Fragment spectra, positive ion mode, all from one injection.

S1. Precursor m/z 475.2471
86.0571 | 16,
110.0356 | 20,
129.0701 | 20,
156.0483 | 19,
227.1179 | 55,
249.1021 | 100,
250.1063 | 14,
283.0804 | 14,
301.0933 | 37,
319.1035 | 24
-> By mass alone: 129.0701 C10H9+. tR 1.9 min.

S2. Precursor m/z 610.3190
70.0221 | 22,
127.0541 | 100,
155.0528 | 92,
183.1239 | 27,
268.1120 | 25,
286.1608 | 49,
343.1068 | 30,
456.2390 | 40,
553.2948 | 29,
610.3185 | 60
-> By mass alone: 127.0541 C10H7+. tR 2.0 min.

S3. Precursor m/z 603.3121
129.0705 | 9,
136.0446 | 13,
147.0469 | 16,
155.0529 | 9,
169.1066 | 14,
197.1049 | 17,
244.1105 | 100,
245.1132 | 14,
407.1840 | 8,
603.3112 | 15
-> By mass alone: 129.0705 C10H9+. tR 2.0 min.

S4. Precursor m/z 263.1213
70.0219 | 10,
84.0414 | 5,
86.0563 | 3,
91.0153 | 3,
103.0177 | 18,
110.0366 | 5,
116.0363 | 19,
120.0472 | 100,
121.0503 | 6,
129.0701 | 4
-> Tentative formulas, best first: C14H19N2OS+, score 0.20. tR 2.1 min.

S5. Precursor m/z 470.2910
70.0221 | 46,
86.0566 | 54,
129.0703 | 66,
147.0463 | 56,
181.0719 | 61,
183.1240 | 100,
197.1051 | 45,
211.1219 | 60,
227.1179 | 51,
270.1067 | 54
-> By mass alone: 129.0703 C10H9+. tR 2.1 min.

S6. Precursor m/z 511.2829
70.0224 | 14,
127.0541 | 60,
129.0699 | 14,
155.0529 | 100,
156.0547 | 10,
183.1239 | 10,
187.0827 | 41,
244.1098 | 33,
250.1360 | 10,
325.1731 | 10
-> By mass alone: 129.0699 C10H9+, 127.0541 C10H7+. tR 2.1 min.

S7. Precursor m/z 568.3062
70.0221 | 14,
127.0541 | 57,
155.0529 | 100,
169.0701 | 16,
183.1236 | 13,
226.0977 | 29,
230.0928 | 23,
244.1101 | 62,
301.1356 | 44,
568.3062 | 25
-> By mass alone: 127.0541 C10H7+. tR 2.2 min.

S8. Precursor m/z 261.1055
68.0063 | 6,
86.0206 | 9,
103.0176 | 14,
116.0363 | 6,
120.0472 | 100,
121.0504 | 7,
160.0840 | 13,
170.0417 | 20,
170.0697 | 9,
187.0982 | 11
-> Mass differences fit C3H9NO2 to 170.0417. Tentative formulas, best first: C14H17N2OS+, score 0.09. tR 2.2 min.

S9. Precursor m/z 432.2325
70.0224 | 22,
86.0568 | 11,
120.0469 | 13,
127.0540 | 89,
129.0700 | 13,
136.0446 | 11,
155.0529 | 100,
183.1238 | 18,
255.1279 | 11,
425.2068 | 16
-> By mass alone: 129.0700 C10H9+, 127.0540 C10H7+. tR 2.2 min.

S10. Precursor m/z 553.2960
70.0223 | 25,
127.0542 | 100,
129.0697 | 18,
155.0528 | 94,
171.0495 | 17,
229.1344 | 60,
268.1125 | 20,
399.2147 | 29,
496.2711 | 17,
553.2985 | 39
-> By mass alone: 129.0697 C10H9+, 127.0542 C10H7+. Tentative formulas, best first: C28H45N2O7S+, score 0.54. tR 2.2 min.

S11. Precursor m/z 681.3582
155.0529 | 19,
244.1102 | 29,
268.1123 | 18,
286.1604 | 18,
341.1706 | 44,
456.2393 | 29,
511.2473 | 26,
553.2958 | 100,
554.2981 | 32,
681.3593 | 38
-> Unknown. tR 2.3 min.

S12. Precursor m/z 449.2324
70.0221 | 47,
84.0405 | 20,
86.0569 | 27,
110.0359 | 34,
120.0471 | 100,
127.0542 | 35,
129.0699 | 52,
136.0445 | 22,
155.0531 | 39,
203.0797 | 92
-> By mass alone: 129.0699 C10H9+, 127.0542 C10H7+. tR 2.3 min.

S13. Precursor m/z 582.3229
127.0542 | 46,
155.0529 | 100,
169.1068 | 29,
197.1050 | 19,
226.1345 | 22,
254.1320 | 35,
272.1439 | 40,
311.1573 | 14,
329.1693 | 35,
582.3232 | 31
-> By mass alone: 127.0542 C10H7+. tR 2.4 min.

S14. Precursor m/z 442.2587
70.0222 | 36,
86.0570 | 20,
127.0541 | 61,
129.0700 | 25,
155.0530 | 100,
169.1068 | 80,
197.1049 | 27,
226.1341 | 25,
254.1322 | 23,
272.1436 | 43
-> By mass alone: 129.0700 C10H9+, 127.0541 C10H7+. tR 2.4 min.

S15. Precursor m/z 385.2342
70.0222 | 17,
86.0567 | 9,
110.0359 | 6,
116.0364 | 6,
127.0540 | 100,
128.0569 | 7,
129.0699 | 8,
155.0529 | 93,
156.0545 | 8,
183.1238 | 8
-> By mass alone: 129.0699 C10H9+, 127.0540 C10H7+. tR 2.4 min.

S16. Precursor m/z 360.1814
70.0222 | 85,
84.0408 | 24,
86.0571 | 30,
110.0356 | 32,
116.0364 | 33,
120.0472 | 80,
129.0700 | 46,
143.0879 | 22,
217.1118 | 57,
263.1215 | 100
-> By mass alone: 129.0700 C10H9+. tR 2.4 min.

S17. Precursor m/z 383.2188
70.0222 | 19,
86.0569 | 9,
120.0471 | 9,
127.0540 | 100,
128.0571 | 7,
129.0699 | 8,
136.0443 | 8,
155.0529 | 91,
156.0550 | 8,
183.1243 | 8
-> By mass alone: 129.0699 C10H9+, 127.0540 C10H7+. tR 2.4 min.

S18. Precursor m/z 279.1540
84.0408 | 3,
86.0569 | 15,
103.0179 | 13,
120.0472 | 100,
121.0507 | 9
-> Tentative formulas, best first: C15H23N2OS+, score 0.18. tR 2.4 min.

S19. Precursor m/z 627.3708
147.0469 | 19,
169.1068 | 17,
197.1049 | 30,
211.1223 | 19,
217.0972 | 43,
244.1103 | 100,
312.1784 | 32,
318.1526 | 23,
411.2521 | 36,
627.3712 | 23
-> Unassigned. tR 2.5 min.

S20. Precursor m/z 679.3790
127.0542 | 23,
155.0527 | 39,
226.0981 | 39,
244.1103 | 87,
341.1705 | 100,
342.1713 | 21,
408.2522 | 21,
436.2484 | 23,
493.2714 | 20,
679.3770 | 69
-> By mass alone: 127.0542 C10H7+. tR 2.5 min.

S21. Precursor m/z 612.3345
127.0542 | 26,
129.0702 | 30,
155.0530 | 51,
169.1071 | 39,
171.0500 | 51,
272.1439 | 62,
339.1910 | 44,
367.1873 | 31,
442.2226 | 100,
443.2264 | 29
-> By mass alone: 129.0702 C10H9+, 127.0542 C10H7+. tR 2.5 min.

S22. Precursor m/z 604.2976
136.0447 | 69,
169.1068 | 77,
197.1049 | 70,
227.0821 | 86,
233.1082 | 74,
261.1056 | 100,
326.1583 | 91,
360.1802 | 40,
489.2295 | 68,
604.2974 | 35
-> Not annotated. tR 2.5 min.

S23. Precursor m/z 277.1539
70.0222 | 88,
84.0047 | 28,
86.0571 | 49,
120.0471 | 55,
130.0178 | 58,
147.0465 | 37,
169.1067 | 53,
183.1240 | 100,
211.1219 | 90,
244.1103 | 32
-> No confident match or formula. tR 2.6 min.

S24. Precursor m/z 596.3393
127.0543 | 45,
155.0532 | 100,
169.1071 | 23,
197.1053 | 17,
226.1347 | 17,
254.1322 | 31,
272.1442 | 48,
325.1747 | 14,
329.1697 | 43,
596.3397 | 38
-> By mass alone: 127.0543 C10H7+. tR 2.6 min.

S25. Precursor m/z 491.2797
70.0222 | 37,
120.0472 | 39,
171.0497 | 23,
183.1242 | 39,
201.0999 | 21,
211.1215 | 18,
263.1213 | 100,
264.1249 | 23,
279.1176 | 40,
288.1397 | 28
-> No annotation. tR 2.7 min.

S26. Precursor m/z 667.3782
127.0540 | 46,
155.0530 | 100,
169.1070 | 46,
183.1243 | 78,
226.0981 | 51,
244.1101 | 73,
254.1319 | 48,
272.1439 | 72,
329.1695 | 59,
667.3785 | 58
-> By mass alone: 127.0540 C10H7+. tR 2.7 min.

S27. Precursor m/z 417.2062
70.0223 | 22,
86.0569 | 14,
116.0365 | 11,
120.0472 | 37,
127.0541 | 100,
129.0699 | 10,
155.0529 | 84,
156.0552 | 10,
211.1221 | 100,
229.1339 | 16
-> By mass alone: 129.0699 C10H9+, 127.0541 C10H7+. tR 2.7 min.

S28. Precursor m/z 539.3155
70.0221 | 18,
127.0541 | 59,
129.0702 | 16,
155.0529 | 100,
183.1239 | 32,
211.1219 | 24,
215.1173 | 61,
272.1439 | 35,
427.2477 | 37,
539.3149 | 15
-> By mass alone: 129.0702 C10H9+, 127.0541 C10H7+. tR 2.7 min.

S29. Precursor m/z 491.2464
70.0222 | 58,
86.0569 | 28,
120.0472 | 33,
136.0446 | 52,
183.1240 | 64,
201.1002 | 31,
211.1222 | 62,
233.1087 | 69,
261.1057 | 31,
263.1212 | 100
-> Unassigned. tR 2.7 min.

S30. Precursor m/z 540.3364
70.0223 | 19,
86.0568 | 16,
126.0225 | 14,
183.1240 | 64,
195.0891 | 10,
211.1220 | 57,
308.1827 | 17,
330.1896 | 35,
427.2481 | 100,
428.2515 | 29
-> No annotation. tR 2.7 min.

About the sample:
Sample origin: Paenibacillus
Instrument: impact HD
Preparation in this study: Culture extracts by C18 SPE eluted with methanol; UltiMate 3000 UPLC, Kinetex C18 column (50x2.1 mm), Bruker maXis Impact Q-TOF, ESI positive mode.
Run details: material: bacterial culture extract; time: 96 h; treatment: no additive; medium: Nutrient Broth
Title: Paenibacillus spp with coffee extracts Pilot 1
Keywords: Paenibacillus, Coffee
